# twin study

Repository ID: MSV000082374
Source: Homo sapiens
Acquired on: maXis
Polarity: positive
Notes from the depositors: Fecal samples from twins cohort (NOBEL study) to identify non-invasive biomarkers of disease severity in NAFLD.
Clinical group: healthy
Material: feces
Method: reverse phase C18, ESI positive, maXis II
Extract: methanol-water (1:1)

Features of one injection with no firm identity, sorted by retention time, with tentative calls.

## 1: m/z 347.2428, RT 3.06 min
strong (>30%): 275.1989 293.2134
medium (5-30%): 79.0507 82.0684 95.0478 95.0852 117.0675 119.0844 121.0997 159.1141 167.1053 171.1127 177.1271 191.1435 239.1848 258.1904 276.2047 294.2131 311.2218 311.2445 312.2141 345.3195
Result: Ion formula probably C18H35O6+.

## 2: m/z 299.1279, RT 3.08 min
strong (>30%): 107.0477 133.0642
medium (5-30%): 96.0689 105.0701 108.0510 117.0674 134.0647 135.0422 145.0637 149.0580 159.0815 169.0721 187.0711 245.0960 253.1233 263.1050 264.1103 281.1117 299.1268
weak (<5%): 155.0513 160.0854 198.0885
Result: Composition C18H19O4+; not identified further. This scan alone may not settle the call.

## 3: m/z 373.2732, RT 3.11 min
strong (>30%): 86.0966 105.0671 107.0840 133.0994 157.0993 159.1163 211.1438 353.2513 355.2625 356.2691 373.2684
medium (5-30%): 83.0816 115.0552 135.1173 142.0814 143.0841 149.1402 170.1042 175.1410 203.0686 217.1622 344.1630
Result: Losses from the precursor: H2O to 355.2625. Fragments with one fitting formula: 159.1163 C12H15+, 86.0966 C5H12N+. Commonly read as 86.0966 (leucine or isoleucine immonium), though other structures fit. Formula: undetermined. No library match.

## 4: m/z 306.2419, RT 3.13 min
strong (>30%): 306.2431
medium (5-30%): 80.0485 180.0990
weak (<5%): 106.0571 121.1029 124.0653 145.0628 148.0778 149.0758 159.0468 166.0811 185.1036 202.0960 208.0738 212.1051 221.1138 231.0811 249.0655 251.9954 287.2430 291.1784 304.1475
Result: Ion formula probably C19H32NO2+.

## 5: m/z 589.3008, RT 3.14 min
strong (>30%): 299.1357 [C14H21NO6+•] 343.1654 [C19H23N2O4+] 344.1739 [C22H22N3O+] 346.1936 466.2367 [C31H32NO3+] 589.2967 [C33H41N4O6+ (precursor)]
medium (5-30%): 86.0893 197.1108 209.1062 [C14H13N2+] 211.1159 285.1505 [C21H19N+•] 314.1244 [C17H18N2O4+•] 330.1577 [C21H20N3O+] 331.1695 [C23H23O2+] 332.1729 [C18H24N2O4+•] 333.1823 347.1907 [C14H27N4O6+] 406.2079 [C21H30N2O6+•] 407.2095 [C28H27N2O+] 464.2164 [C26H30N3O5+] 465.2244 [C28H33O6+] 587.2808
Result: Ion formula probably C33H41N4O6+.
Possible structures for C33H40N4O6 [M+H]+ (probability): C=CC1=C(C)C(CC2=NC(=Cc3[nH]c(CC4NC(=O)C(C)=C4CC)c(C)c3CCC(=O)O)C(CCC(=O)O)=C2C)NC1=O (0.22) | CCC1=C(C)C(=Cc2[nH]c(Cc3[nH]c(C=C4NC(=O)C(C)=C4CC)c(C)c3CCC(=O)O)c(CCC(=O)O)c2C)NC1=O (0.04) | other (0.74)

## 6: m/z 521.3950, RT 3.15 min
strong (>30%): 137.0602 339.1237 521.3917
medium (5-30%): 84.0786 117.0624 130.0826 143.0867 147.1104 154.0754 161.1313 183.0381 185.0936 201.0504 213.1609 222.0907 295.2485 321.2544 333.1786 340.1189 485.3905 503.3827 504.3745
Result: Composition C30H53N2O5+; not identified further. This scan alone may not settle the call.

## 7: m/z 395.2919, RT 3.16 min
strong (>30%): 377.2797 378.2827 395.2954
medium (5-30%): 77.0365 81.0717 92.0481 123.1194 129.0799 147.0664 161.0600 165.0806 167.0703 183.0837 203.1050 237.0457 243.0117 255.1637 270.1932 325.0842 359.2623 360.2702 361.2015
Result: Composition C22H39N2O4+; not identified further. This scan alone may not settle the call. Some main peaks are unassigned, so the spectrum may be mixed.

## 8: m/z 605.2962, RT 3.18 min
strong (>30%): 148.0762 166.0869 180.1030 291.1714 [C19H21N3+•] 293.1882 [C21H25O+] 299.1378 [C17H19N2O3+] 301.1550 [C20H19N3+•] 303.1650 [C12H23N4O5+] 480.2110 [C26H30N3O6+] 587.2825 [C33H39N4O6+]
medium (5-30%): 150.0899 168.1032 239.1221 [C8H19N2O6+] 251.1186 287.1378 [C16H19N2O3+] 300.1420 305.1474 [C16H21N2O4+] 359.1606 [C22H21N3O2+•] 462.2014 [C26H28N3O5+] 481.2114 589.2952 605.3032
Result: Ion C33H41N4O7+, likely [M+H]+ of C33H40N4O7; structure open. Likely class: Tetrapyrroles and derivatives. This scan alone may not settle the call.
